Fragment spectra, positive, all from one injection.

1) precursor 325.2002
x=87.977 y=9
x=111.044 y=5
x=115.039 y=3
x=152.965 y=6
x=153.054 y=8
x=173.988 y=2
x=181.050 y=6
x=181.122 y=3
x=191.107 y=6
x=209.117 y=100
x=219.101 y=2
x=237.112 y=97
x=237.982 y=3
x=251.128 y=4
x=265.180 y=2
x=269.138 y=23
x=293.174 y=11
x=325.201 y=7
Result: Ion C18H29O5+, likely [M+H]+ of C18H28O5; structure open. Eluted at 23 s.
Annotated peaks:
- 325.201 precursor
- 293.174 C17H25O4+
- 269.138 C14H21O5+
- 251.128 C14H19O4+
- 237.112 C13H17O4+
- 209.117 C12H17O3+
- 191.107 C12H15O2+
- 181.050 C9H9O4+
- 153.054 C8H9O3+
- 111.044 C6H7O2+

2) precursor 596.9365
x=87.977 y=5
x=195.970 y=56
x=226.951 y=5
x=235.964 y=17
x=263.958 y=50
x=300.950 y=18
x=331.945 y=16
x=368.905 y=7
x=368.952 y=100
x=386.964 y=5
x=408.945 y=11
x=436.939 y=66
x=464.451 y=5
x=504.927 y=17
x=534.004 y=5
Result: Likely inorganic or metal-containing ion. Eluted at 24 s.

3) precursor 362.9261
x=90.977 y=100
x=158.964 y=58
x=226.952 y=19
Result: Likely inorganic or metal-containing ion. Eluted at 25 s.

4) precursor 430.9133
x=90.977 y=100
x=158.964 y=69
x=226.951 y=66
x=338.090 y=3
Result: Likely salt cluster ion: C6H6O12Na7+. Eluted at 26 s.

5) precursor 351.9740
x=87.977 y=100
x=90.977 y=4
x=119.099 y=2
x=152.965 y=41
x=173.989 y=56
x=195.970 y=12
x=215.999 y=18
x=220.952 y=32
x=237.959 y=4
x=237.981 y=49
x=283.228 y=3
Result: Likely inorganic or metal-containing ion. Eluted at 27 s.

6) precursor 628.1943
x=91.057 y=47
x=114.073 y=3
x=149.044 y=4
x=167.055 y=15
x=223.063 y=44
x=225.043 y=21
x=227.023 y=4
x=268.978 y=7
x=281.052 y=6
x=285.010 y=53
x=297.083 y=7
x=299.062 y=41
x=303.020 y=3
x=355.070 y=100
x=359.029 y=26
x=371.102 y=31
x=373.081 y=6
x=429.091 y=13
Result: Likely siloxane background ion. Eluted at 34 s.

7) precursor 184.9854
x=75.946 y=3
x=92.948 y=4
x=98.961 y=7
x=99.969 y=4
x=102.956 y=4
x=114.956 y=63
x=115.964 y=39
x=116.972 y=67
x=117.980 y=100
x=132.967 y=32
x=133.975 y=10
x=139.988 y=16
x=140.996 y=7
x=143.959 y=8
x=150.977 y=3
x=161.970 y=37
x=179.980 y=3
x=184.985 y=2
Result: Likely inorganic or metal-containing ion. Eluted at 43 s.

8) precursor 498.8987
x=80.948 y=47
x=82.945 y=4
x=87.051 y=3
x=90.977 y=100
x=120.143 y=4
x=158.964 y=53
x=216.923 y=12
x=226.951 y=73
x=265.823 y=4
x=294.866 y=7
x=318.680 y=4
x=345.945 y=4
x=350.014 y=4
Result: Likely salt cluster ion: C7H3O10F6Na6+. Eluted at 44 s.

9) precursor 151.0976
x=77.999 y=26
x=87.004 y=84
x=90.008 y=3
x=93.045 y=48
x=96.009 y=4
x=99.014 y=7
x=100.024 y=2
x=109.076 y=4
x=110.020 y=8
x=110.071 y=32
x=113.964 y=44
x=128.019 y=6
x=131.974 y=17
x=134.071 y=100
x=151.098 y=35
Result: Mass differences fit NH3 to 134.071. Eluted at 44 s.

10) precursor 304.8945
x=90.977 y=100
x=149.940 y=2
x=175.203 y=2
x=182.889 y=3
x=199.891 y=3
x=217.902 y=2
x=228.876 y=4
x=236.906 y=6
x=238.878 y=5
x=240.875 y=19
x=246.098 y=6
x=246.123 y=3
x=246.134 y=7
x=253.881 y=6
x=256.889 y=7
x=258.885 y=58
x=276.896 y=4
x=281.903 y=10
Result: Likely inorganic or metal-containing ion. Eluted at 44 s.

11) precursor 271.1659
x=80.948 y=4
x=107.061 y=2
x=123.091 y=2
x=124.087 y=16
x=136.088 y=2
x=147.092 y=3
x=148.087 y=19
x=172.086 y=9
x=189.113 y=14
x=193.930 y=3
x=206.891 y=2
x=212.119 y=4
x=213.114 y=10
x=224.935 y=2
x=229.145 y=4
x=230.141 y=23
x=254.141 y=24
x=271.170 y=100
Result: No annotation. Eluted at 45 s.

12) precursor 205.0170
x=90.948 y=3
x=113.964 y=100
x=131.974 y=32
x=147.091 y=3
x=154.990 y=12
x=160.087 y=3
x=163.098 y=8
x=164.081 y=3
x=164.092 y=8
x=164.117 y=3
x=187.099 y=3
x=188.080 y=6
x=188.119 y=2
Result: Likely inorganic or metal-containing ion. Eluted at 45 s.

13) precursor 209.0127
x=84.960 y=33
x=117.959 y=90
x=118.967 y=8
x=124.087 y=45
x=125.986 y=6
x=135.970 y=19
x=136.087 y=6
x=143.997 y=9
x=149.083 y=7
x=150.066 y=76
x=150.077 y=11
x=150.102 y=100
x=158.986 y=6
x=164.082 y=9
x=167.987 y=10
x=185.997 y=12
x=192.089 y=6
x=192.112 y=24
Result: Unassigned. Eluted at 46 s.

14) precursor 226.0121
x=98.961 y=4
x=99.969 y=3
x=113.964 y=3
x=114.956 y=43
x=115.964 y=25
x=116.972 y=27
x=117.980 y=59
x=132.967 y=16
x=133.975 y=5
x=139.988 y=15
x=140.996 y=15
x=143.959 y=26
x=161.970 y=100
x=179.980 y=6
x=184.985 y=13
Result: Likely inorganic or metal-containing ion. Eluted at 46 s.

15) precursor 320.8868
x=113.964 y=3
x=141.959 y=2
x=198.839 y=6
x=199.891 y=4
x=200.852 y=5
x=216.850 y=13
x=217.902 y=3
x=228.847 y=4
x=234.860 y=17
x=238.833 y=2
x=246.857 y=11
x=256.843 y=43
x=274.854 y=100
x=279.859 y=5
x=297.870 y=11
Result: Likely inorganic or metal-containing ion. Eluted at 46 s.

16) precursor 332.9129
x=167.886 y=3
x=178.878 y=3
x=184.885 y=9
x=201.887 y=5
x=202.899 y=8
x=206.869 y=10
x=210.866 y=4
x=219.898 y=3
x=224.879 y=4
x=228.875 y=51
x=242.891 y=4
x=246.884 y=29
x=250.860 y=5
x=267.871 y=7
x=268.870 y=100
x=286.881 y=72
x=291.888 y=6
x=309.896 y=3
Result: Likely inorganic or metal-containing ion. Eluted at 46 s.

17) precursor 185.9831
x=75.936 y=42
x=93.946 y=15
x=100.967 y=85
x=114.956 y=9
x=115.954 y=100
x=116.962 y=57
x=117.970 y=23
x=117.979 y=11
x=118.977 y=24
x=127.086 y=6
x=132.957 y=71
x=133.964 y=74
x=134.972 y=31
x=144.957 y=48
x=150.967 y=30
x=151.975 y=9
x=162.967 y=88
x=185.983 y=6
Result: Likely inorganic or metal-containing ion. Eluted at 47 s.

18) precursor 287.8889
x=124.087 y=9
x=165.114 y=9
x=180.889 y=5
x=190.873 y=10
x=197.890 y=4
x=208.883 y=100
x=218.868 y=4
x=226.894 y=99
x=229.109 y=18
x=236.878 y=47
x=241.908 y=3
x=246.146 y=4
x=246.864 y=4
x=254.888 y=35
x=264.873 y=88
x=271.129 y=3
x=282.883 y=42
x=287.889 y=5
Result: Likely inorganic or metal-containing ion. Eluted at 47 s.

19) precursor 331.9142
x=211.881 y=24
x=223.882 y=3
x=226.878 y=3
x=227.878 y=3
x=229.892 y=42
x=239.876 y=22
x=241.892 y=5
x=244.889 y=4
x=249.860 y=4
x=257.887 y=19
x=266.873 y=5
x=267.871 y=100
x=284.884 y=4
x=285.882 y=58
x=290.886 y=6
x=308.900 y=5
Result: Likely inorganic or metal-containing ion. Eluted at 48 s.

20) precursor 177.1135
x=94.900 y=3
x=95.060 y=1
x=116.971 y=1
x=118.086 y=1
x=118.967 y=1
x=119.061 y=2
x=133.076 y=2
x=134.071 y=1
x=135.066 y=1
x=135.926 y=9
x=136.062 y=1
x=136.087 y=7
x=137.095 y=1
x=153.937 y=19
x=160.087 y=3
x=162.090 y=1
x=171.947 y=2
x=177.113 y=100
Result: Best ion formula, uncertain: C9H13N4+. This spectrum alone may not be enough to confirm it. Eluted at 48 s.

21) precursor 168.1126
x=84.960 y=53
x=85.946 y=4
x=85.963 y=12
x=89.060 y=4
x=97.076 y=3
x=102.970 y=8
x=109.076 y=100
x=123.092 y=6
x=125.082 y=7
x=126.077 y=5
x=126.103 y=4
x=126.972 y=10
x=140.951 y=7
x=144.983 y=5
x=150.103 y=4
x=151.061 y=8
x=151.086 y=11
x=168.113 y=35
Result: Composition C8H14N3O+; not identified further. This scan alone may not settle the call. Eluted at 48 s.
Annotated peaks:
- 168.113 precursor
- 151.086 C8H11N2O+
- 150.103 C8H12N3+
- 123.092 C7H11N2+
- 109.076 C6H9N2+

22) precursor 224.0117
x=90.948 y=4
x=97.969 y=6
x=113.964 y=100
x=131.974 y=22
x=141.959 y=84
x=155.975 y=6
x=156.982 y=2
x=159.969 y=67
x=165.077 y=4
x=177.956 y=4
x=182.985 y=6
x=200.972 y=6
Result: Likely inorganic or metal-containing ion. Eluted at 49 s.

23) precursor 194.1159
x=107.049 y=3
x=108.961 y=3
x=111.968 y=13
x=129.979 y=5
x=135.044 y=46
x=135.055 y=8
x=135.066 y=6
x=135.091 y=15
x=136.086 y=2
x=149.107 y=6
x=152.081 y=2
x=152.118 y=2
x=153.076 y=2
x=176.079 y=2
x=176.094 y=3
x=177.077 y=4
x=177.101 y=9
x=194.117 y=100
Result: Unknown. Eluted at 49 s.

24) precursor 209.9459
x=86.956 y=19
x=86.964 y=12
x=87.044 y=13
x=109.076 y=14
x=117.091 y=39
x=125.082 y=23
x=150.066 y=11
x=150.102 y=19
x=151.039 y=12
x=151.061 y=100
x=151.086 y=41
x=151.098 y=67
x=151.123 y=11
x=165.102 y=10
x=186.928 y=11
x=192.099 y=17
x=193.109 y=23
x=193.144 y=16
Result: Unknown. Eluted at 49 s.

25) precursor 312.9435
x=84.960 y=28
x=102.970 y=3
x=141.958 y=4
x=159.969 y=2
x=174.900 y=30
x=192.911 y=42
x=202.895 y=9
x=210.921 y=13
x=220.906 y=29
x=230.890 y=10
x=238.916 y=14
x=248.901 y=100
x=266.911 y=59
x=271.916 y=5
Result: Likely inorganic or metal-containing ion. Eluted at 50 s.

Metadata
Mass spectrometer: Q Exactive
Method: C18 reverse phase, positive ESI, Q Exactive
Run type: blank
Dataset: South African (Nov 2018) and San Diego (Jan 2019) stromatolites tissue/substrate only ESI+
